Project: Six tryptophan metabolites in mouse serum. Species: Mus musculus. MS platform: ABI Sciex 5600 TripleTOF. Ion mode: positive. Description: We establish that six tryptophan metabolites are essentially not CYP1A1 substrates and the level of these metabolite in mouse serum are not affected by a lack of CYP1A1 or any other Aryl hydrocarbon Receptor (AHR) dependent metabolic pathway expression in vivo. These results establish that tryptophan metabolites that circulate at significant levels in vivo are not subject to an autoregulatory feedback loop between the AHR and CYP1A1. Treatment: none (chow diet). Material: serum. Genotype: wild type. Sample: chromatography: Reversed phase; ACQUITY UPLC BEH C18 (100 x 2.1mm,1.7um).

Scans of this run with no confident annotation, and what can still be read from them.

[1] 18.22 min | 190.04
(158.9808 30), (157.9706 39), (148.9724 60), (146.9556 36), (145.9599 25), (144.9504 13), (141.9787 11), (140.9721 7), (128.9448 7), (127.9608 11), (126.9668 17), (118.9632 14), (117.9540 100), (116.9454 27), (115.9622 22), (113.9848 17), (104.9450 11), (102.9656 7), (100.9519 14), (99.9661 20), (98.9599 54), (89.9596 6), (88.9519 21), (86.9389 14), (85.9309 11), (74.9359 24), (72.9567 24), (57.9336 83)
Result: Likely inorganic or metal-containing ion. A better scan would help confirm this. Confidence 0.78.

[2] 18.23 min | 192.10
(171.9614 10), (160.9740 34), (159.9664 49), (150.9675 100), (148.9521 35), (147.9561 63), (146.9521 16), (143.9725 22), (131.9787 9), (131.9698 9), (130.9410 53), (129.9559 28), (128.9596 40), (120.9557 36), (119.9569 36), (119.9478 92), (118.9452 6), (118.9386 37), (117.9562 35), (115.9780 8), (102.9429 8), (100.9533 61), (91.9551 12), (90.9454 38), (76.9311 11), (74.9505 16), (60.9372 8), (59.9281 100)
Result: Likely inorganic or metal-containing ion. A better scan would help confirm this. Confidence 0.78.

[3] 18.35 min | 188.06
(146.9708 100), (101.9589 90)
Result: Likely inorganic or metal-containing ion. A better scan would help confirm this. Confidence 0.78.

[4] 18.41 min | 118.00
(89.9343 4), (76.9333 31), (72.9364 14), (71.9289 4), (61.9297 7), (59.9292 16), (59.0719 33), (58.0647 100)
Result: Likely inorganic or metal-containing ion. A better scan would help confirm this. Confidence 0.78.

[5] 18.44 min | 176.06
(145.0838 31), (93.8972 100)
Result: Likely inorganic or metal-containing ion. A better scan would help confirm this. Confidence 0.78.

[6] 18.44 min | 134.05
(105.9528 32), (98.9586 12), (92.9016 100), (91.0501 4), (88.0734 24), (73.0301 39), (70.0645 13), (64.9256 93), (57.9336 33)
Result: Likely inorganic or metal-containing ion. A better scan would help confirm this. Confidence 0.78.

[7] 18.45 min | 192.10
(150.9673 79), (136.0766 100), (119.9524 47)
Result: Likely inorganic or metal-containing ion. A better scan would help confirm this. Confidence 0.78.

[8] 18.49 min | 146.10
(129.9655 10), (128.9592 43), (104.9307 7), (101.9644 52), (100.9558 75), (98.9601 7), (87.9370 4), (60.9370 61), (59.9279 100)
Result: Likely inorganic or metal-containing ion. Confidence 0.80.

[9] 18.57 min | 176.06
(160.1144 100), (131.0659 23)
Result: Likely inorganic or metal-containing ion. A better scan would help confirm this. Confidence 0.78.

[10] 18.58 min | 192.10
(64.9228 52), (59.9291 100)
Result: Likely inorganic or metal-containing ion. A better scan would help confirm this. Confidence 0.78.

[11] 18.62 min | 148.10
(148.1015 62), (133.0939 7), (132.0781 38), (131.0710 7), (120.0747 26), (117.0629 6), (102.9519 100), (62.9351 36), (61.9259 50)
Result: Likely inorganic or metal-containing ion. A better scan would help confirm this. Confidence 0.78.

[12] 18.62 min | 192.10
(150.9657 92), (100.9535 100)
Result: Likely inorganic or metal-containing ion. A better scan would help confirm this. Confidence 0.78.

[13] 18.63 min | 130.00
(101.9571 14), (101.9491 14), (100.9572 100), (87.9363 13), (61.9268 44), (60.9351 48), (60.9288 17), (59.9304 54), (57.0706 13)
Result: Likely inorganic or metal-containing ion. Confidence 0.80.

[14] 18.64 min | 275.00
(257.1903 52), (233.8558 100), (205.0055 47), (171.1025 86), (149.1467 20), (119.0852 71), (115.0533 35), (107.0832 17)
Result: Likely inorganic or metal-containing ion. A better scan would help confirm this. Confidence 0.78.

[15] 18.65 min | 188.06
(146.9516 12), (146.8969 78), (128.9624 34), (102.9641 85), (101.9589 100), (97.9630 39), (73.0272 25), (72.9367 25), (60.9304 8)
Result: Likely inorganic or metal-containing ion. A better scan would help confirm this. Confidence 0.78.

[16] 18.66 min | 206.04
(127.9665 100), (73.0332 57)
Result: Likely inorganic or metal-containing ion. A better scan would help confirm this. Confidence 0.78.

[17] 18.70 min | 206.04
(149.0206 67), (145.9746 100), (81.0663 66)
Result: Likely inorganic or metal-containing ion. A better scan would help confirm this. Confidence 0.78.

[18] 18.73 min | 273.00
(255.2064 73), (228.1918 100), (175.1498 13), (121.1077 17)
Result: Likely inorganic or metal-containing ion. A better scan would help confirm this. Confidence 0.78.

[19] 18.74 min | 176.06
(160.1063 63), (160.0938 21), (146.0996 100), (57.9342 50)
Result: Likely inorganic or metal-containing ion. A better scan would help confirm this. Confidence 0.78.
